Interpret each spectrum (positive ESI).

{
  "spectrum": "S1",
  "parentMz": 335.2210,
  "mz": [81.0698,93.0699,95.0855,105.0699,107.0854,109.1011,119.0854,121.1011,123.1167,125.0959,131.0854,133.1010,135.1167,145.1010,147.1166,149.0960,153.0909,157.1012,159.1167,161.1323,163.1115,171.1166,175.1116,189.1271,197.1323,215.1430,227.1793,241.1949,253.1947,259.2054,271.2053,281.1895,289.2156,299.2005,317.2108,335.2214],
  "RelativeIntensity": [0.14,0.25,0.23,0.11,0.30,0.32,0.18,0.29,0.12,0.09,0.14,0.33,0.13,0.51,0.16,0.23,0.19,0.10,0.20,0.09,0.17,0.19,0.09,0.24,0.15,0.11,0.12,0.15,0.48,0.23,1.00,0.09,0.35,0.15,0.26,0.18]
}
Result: Ion C20H31O4+, likely [M+H]+ of C20H30O4; structure open. Estimated probability 0.89.
Peak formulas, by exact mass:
335.2214: C20H31O4+ (precursor)
317.2108: C20H29O3+ loss of H2O
299.2005: C20H27O2+ loss of 2 H2O
289.2156: C19H29O2+ loss of CH2O2
281.1895: C20H25O+ loss of 3 H2O
271.2053: C19H27O+ loss of CH2O2 + H2O
259.2054: C18H27O+ loss of C2H4O3
253.1947: C19H25+ loss of CH6O4
241.1949: C18H25+ loss of C2H6O4
227.1793: C17H23+
215.1430: C15H19O+
189.1271: C13H17O+
175.1116: C12H15O+
171.1166: C13H15+
163.1115: C11H15O+
161.1323: C12H17+
159.1167: C12H15+
157.1012: C12H13+
153.0909: C9H13O2+
149.0960: C10H13O+
147.1166: C11H15+
145.1010: C11H13+
135.1167: C10H15+
133.1010: C10H13+
131.0854: C10H11+
125.0959: C8H13O+
123.1167: C9H15+
121.1011: C9H13+
119.0854: C9H11+
109.1011: C8H13+
107.0854: C8H11+
105.0699: C8H9+
95.0855: C7H11+
93.0699: C7H9+
81.0698: C6H9+

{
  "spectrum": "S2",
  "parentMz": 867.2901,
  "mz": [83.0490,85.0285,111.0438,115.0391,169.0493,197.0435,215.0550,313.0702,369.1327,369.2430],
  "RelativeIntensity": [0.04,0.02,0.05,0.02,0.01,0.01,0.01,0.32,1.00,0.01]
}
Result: Best ion formula, uncertain: C40H51O21+. Estimated probability 0.86.
Peak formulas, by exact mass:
369.1327: C21H21O6+
313.0702: C17H13O6+
111.0438: C6H7O2+
83.0490: C5H7O+

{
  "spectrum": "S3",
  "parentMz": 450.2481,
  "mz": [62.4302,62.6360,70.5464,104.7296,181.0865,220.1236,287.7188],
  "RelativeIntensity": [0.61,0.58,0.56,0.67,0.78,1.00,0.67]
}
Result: Best ion formula, uncertain: C24H36NO7+. This scan alone may not settle the call. Some main peaks are unassigned, so the spectrum may be mixed.

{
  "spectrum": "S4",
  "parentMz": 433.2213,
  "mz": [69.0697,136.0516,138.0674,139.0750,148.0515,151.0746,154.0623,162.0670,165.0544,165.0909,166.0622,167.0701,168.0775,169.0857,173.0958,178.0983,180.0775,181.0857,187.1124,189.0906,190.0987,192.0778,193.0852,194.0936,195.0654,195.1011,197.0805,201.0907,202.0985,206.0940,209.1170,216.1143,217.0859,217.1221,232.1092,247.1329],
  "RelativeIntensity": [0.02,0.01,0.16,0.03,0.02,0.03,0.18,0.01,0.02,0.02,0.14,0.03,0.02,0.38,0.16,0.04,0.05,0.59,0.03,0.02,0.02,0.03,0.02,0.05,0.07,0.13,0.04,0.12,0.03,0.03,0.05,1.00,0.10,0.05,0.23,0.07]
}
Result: Likely 3,4-dimethyl-2,5-bis(3,4,5-trimethoxyphenyl)oxolane, COc1cc(C2OC(c3cc(OC)c(OC)c(OC)c3)C(C)C2C)cc(OC)c1OC (C24H32O7, [M+H]+). Estimated probability 0.81.
Ranked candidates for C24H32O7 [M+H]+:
3,4-dimethyl-2,5-bis(3,4,5-trimethoxyphenyl)oxolane, COc1cc(C2OC(c3cc(OC)c(OC)c(OC)c3)C(C)C2C)cc(OC)c1OC (0.81)
COc1cc(OC)c(C2OC(C)C(c3cc(OC)c(OC)cc3OC)C2C)cc1OC (0.08)
none of these (0.11)
Peak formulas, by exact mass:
247.1329: C15H19O3+
232.1092: C14H16O3+•
217.1221: C14H17O2+
217.0859: C13H13O3+
216.1143: C14H16O2+•
209.1170: C12H17O3+
201.0907: C13H13O2+
197.0805: C10H13O4+
195.1011: C11H15O3+
195.0654: C10H11O4+
181.0857: C10H13O3+
173.0958: C12H13O+
169.0857: C9H13O3+ (*c1cc(OC)c(OC)c(OC)c1)
166.0622: C9H10O3+•
154.0623: C8H10O3+•
138.0674: C8H10O2+•

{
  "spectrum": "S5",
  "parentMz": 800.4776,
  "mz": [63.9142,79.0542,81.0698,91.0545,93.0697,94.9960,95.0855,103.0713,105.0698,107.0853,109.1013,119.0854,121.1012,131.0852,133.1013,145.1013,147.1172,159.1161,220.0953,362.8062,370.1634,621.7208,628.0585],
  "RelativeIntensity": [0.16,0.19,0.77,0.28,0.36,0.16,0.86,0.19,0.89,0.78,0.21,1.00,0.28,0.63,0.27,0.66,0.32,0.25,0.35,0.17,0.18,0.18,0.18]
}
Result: Ion C41H70NO14+, likely [M+NH4]+ of C41H66O14; structure open. Estimated probability 0.89.
Peak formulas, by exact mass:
159.1161: C12H15+
147.1172: C11H15+
145.1013: C11H13+
133.1013: C10H13+
131.0852: C10H11+
121.1012: C9H13+
119.0854: C9H11+
109.1013: C8H13+
107.0853: C8H11+
105.0698: C8H9+
95.0855: C7H11+
93.0697: C7H9+
91.0545: C7H7+
81.0698: C6H9+
79.0542: C6H7+

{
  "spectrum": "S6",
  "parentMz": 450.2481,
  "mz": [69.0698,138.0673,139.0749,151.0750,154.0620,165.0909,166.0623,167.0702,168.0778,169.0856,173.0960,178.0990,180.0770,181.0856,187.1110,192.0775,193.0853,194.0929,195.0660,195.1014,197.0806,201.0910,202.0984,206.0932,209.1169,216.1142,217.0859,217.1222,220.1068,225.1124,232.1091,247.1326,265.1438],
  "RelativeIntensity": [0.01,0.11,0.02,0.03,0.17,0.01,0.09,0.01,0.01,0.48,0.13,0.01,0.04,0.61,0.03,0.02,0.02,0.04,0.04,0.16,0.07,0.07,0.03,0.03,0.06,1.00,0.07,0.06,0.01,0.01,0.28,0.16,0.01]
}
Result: Likely 3,4-dimethyl-2,5-bis(3,4,5-trimethoxyphenyl)oxolane, COc1cc(C2OC(c3cc(OC)c(OC)c(OC)c3)C(C)C2C)cc(OC)c1OC (C24H32O7, [M+NH4]+). Likely class: Furanoid lignans. Estimated probability 0.85.
Ranked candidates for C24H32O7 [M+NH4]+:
3,4-dimethyl-2,5-bis(3,4,5-trimethoxyphenyl)oxolane, COc1cc(C2OC(c3cc(OC)c(OC)c(OC)c3)C(C)C2C)cc(OC)c1OC (0.85)
none of these (0.15)
Peak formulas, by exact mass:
247.1326: C15H19O3+
232.1091: C14H16O3+•
217.1222: C14H17O2+
217.0859: C13H13O3+
216.1142: C14H16O2+•
209.1169: C12H17O3+
201.0910: C13H13O2+
197.0806: C10H13O4+
195.1014: C11H15O3+
181.0856: C10H13O3+
173.0960: C12H13O+
169.0856: C9H13O3+ (*c1cc(OC)c(OC)c(OC)c1)
154.0620: C8H10O3+•
138.0673: C8H10O2+•

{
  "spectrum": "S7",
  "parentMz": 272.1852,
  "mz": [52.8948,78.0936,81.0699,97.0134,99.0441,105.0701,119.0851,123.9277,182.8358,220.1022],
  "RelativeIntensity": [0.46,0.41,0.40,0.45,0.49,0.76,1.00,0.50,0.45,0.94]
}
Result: Ion formula C14H26NO4+; adduct and structure open. This ion alone may not settle the call. Some main peaks are unassigned, so the spectrum may be mixed.

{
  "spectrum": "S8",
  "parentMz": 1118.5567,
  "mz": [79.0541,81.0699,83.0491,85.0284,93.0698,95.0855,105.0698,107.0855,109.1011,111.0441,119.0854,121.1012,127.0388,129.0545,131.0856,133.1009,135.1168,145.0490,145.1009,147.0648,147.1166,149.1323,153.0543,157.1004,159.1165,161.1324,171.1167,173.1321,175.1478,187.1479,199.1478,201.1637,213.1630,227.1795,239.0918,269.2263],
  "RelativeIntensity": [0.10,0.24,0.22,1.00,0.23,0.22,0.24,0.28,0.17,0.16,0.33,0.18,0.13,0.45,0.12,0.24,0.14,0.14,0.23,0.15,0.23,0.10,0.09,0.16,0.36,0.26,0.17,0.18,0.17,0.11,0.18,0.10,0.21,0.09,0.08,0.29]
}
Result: [M+NH4]+ of C50H84O26; a weak lead is C=CC(C)(CCC=C(C)CCC=C(C)CCC=C(C)COC1OC(COC2OC(C)C(O)C(O)C2O)C(O)C(O)C1OC1OC(CO)C(O)C(O)C1O)OC1OC(CO)C(O)C(O)C1OC1OC(CO)C(O)C(O)C1O or something close to it. Likely class: Prenol lipids. Estimated probability 0.52.
Peak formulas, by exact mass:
269.2263: C20H29+
239.0918: C12H15O5+
227.1795: C17H23+
213.1630: C16H21+
201.1637: C15H21+
199.1478: C15H19+
187.1479: C14H19+
175.1478: C13H19+
173.1321: C13H17+
171.1167: C13H15+
161.1324: C12H17+
159.1165: C12H15+
157.1004: C12H13+
153.0543: C8H9O3+
149.1323: C11H17+
147.1166: C11H15+
147.0648: C6H11O4+
145.1009: C11H13+
145.0490: C6H9O4+
135.1168: C10H15+
133.1009: C10H13+
131.0856: C10H11+
129.0545: C6H9O3+
127.0388: C6H7O3+
121.1012: C9H13+
119.0854: C9H11+
111.0441: C6H7O2+
109.1011: C8H13+
107.0855: C8H11+
105.0698: C8H9+
95.0855: C7H11+
93.0698: C7H9+
85.0284: C4H5O2+
83.0491: C5H7O+
81.0699: C6H9+
79.0541: C6H7+
